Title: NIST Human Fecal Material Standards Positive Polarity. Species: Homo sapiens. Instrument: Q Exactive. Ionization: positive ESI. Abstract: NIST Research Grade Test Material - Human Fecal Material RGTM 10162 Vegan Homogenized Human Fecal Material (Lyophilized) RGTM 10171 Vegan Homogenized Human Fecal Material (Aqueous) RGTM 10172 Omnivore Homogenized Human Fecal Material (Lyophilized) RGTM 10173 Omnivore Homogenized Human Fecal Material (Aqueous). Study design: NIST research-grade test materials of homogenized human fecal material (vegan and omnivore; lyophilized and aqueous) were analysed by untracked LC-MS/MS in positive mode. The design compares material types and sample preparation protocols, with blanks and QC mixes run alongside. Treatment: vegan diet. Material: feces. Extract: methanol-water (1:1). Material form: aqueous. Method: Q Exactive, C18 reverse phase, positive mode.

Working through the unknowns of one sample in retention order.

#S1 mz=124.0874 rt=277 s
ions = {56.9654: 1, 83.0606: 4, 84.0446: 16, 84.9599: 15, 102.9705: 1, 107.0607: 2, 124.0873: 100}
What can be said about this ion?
Tentative composition C6H10N3+. This spectrum alone may not be enough to confirm it.

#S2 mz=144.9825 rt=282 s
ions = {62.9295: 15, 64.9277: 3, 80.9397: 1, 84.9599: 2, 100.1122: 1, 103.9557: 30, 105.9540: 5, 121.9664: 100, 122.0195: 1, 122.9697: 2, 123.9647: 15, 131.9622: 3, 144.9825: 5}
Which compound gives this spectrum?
Likely inorganic or metal-containing ion. (p = 0.80)

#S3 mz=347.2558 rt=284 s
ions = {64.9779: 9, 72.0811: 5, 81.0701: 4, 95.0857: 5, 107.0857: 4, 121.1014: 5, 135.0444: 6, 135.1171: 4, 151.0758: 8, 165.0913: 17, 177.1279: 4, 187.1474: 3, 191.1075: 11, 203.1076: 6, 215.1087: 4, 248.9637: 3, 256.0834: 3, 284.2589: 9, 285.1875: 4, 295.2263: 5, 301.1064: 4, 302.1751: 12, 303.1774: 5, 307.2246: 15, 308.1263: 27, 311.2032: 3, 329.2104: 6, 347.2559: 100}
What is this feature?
Low-mass fragments fit 135.1171 C10H15+, 121.1014 C9H13+, 107.0857 C8H11+, 95.0857 C7H11+, 81.0701 C6H9+, 72.0811 C4H10N+.

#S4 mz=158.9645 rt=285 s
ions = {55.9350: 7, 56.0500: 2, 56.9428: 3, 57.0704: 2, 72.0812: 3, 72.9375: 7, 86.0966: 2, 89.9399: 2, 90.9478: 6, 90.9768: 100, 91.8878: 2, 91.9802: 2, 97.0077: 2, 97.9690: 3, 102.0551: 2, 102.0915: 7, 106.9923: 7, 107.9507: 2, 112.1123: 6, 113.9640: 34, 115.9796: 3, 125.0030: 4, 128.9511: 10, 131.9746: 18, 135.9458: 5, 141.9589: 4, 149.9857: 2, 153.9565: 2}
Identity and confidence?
Likely inorganic or metal-containing ion. (p = 0.80)

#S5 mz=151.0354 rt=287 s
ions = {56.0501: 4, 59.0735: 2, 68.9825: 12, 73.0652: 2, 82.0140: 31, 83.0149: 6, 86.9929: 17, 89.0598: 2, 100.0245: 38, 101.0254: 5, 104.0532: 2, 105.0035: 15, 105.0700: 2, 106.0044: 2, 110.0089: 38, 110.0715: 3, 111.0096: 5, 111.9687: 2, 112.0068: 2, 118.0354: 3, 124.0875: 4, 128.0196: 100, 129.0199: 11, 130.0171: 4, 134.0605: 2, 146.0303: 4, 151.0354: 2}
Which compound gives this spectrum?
Probably not a sample metabolite as such: magnesium adduct ion, MgC5H7N2O2+. (p = 0.79)

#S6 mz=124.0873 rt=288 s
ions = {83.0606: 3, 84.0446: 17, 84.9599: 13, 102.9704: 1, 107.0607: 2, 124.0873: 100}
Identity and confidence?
Tentative composition C6H10N3+.

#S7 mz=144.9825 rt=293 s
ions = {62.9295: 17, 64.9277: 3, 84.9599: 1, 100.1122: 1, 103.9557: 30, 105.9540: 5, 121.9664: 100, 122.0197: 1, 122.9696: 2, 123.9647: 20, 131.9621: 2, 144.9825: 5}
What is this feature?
Likely inorganic or metal-containing ion. (p = 0.80)

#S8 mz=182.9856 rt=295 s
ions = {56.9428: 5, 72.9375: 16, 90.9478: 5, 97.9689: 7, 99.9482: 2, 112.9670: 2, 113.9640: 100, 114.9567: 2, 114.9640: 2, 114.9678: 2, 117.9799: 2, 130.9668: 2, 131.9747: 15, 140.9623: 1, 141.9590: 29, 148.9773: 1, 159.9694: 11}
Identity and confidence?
Likely inorganic or metal-containing ion. (p = 0.80)

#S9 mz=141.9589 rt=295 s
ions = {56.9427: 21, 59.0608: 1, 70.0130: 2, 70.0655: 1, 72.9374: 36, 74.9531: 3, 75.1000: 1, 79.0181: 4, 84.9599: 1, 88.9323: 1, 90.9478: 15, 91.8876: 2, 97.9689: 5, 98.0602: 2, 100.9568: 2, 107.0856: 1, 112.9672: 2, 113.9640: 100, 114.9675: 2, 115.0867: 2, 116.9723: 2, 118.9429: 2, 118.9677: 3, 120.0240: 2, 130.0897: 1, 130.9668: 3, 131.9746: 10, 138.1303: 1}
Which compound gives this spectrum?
Likely inorganic or metal-containing ion. (p = 0.80)

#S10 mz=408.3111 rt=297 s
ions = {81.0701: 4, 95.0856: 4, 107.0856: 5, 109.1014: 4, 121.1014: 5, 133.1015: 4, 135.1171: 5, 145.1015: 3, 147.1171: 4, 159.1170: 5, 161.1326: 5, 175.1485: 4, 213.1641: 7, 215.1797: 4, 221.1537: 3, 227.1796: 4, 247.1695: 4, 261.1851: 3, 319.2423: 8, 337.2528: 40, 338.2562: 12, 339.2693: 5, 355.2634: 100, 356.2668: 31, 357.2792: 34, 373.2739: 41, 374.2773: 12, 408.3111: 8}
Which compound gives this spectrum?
[M+NH4]+ of C24H38O4; a weak lead is 7alpha-hydroxy-3-oxo-5beta-cholan-24-oate, CC(CCC(=O)O)C1CCC2C3C(O)CC4CC(=O)CCC4(C)C3CCC12C or something close to it. Class: Steroids and steroid derivatives. (p = 0.69).
Candidates for C24H38O4 [M+NH4]+, with the chance of each: 7alpha-hydroxy-3-oxo-5beta-cholan-24-oate, CC(CCC(=O)O)C1CCC2C3C(O)CC4CC(=O)CCC4(C)C3CCC12C: 42%; 12alpha-hydroxy-3-oxo-5beta-cholan-24-oate, CC(CCC(=O)O)C1CCC2C3CCC4CC(=O)CCC4(C)C3CC(O)C12C: 24%; 3beta-Hydroxy-11-oxo-5beta-cholan-24-oic Acid, CC(CCC(=O)O)C1CCC2C3CCC4CC(O)CCC4(C)C3C(=O)CC12C: 6%; CC(CCC(=O)O)C1CCC2C3CC(=O)C4CC(O)CCC4(C)C3CCC12C: 5%; something else: 23%
Peaks: 408.3111 = C24H42NO4+ precursor; 373.2739 = C24H37O3+; 355.2634 = C24H35O2+; 337.2528 = C24H33O+; 319.2423 = C24H31+; 213.1641 = C16H21+; 161.1326 = C12H17+; 159.1170 = C12H15+; 147.1171 = C11H15+; 135.1171 = C10H15+; 121.1014 = C9H13+; 107.0856 = C8H11+; 95.0856 = C7H11+

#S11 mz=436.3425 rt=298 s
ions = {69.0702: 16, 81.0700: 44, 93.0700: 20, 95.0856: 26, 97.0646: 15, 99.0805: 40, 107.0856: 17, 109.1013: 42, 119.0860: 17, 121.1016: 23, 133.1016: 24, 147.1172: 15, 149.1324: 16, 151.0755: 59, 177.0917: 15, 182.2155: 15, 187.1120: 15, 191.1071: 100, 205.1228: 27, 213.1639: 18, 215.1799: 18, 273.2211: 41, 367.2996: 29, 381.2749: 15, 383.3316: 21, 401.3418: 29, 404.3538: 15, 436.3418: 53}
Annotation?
Likely formula C26H42O4 ([M+NH4]+, ion C26H46NO4+). (p = 0.70).
Peaks: 436.3418 = C26H46NO4+ precursor; 273.2211 = C19H29O+; 215.1799 = C16H23+; 213.1639 = C16H21+; 205.1228 = C13H17O2+; 191.1071 = C12H15O2+; 187.1120 = C13H15O+; 177.0917 = C11H13O2+; 151.0755 = C9H11O2+; 149.1324 = C11H17+; 147.1172 = C11H15+; 133.1016 = C10H13+; 121.1016 = C9H13+; 119.0860 = C9H11+; 109.1013 = C8H13+; 107.0856 = C8H11+; 99.0805 = C6H11O+; 97.0646 = C6H9O+; 95.0856 = C7H11+; 93.0700 = C7H9+; 81.0700 = C6H9+; 69.0702 = C5H9+

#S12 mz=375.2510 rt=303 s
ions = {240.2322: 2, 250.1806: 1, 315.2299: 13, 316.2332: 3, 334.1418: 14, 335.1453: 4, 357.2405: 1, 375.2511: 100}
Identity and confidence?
Likely formula C21H36O4 ([M+Na]+, ion C21H36NaO4+).

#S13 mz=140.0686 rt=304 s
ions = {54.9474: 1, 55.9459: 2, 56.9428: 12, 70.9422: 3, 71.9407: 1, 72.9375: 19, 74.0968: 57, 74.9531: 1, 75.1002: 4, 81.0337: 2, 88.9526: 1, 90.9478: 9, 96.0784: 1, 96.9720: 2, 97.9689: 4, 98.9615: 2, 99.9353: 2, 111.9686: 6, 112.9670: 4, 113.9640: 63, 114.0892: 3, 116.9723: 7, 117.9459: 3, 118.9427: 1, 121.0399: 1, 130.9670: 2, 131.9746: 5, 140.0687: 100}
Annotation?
Likely inorganic or metal-containing ion. This scan alone may not settle the call. (p = 0.78)

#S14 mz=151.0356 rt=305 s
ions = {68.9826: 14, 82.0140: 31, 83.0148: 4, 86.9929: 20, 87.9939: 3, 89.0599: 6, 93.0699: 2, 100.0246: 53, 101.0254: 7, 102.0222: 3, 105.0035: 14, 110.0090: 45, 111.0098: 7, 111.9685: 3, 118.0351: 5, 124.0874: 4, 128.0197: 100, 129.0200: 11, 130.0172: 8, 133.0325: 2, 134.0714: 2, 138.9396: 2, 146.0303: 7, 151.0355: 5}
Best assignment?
Probably not a sample metabolite as such: magnesium adduct ion, MgC5H7N2O2+. (p = 0.79)

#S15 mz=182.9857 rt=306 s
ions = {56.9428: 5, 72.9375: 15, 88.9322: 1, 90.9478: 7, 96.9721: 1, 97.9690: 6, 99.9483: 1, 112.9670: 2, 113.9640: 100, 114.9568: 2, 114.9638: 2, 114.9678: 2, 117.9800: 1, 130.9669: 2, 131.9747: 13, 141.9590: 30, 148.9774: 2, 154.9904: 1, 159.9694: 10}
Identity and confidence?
Likely inorganic or metal-containing ion. (p = 0.80)

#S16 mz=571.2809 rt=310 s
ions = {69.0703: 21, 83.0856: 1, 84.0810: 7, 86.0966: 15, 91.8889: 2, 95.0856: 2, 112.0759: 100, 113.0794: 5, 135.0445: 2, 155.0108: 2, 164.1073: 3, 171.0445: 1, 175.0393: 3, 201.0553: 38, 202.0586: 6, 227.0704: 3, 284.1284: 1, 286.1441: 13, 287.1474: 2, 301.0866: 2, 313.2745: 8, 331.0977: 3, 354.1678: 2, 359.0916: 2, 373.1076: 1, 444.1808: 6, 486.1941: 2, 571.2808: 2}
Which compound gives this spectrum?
Likely formula C34H38N2O6 ([M+H]+, ion C34H39N2O6+). Class: Benzodioxoles. (p = 0.97).
Candidates for C34H38N2O6 [M+H]+, with the chance of each: O=C(C=CC1C(c2ccc3c(c2)OCO3)C(C=CC(=O)N2CCCCC2)C1c1ccc2c(c1)OCO2)N1CCCCC1: 15%; Pipercyclobutanamide A(rel), O=C(C=CC1C(C=Cc2ccc3c(c2)OCO3)C(C(=O)N2CCCCC2)C1c1ccc2c(c1)OCO2)N1CCCCC1: 11%; O=C(C=CC1C(c2ccc3c(c2)OCO3)C=CC(C(=O)N2CCCCC2)C1c1ccc2c(c1)OCO2)N1CCCCC1: 9%; O=C(C1C(C=Cc2ccc3c(c2)OCO3)C(C=Cc2ccc3c(c2)OCO3)C1C(=O)N1CCCCC1)N1CCCCC1: 4%; O=C(C1C=CC(c2ccc3c(c2)OCO3)C(C=Cc2ccc3c(c2)OCO3)C1C(=O)N1CCCCC1)N1CCCCC1: 3%; something else: 58%
Peaks: 571.2808 = C34H39N2O6+ precursor; 444.1808 = C27H26NO5+; 286.1441 = C17H20NO3+; 201.0553 = C12H9O3+; 112.0759 = C6H10NO+; 86.0966 = C5H12N+; 84.0810 = C5H10N+; 69.0703 = C5H9+

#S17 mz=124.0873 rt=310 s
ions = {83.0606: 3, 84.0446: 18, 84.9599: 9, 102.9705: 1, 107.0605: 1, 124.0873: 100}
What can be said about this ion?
Tentative composition C6H10N3+.

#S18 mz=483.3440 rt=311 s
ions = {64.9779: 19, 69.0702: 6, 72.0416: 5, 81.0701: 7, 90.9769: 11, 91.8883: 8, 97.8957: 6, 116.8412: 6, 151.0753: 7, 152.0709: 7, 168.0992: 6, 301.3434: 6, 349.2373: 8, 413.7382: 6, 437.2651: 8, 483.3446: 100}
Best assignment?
Tentative composition C29H48NaO4+. Another ion of the same compound would help confirm this.

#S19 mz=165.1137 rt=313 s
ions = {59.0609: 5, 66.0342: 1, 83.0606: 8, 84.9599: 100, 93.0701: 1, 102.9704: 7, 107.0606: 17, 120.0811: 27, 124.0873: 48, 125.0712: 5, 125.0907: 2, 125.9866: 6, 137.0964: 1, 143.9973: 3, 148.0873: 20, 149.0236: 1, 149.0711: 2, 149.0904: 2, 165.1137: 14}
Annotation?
Composition C8H13N4+; not identified further.
